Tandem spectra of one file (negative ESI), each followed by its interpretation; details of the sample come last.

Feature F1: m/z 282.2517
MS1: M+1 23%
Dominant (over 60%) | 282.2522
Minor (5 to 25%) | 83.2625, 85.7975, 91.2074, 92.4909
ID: Tentative composition C18H33O2-. What was isolated is the M+1 isotope of that ion. Eluted at 20.4 min. Energy setting: 30.

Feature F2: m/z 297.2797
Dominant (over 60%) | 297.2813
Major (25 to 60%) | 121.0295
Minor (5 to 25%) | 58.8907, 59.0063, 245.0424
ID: Tentative composition C19H37O2-. The spectrum may be mixed. Eluted at 20.4 min. Energy setting: 30.

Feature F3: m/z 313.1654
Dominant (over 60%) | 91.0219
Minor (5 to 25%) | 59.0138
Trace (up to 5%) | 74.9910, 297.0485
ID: Composition C16H25O6-; not identified further. Another ion of the same compound would help confirm this. Some main peaks are unassigned, so the spectrum may be mixed. The spectrum may be mixed. Eluted at 20.4 min. Energy setting: 30.

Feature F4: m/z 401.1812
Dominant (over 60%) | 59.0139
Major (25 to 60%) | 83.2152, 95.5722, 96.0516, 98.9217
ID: Tentative composition C19H29O9-. Some main peaks are unassigned, so the spectrum may be mixed. The spectrum may be mixed. Eluted at 20.4 min. Energy setting: 30.

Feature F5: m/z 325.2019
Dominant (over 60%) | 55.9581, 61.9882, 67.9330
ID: Tentative composition C18H29O5-. Another ion of the same compound would help confirm this. The spectrum may be mixed. Eluted at 20.4 min. Energy setting: 30.

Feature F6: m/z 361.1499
Dominant (over 60%) | 59.0139 [C2H3O2-]
Major (25 to 60%) | 157.9836, 181.4005, 270.7884
ID: Tentative composition C16H25O9-. The spectrum may be mixed. Eluted at 20.4 min. Energy setting: 30.

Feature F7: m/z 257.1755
Dominant (over 60%) | 87.0087 [C3H3O3-], 153.0928 [C9H13O2-], 257.1742 [C14H25O4- precursor]
Major (25 to 60%) | 59.0136 [C2H3O2-]
ID: Likely formula C14H26O4 ([M-H]-, ion C14H25O4-). The spectrum may be mixed. Eluted at 20.4 min. Energy setting: 30.

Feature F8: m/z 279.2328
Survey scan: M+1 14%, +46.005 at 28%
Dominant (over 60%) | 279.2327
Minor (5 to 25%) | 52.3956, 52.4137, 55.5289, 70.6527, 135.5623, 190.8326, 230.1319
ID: Tentative composition C18H31O2-. A better scan would help confirm this. Eluted at 20.4 min. Energy setting: 30.

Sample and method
Sample origin: Caenorhabditis elegans
Instrument: Thermo Orbitrap ID-X Tribrid
Study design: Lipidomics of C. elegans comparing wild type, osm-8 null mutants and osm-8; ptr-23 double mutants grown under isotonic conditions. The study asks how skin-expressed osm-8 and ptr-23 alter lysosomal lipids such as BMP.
Sample metadata: time: day 1 adult; material: whole worms (day 1 adults); method: negative mode lipidomics, C18; medium: NGM plates with OP50, 51 mM NaCl; genotype: osm-8(dr170) ptr-23(dr180) double mutant
Study: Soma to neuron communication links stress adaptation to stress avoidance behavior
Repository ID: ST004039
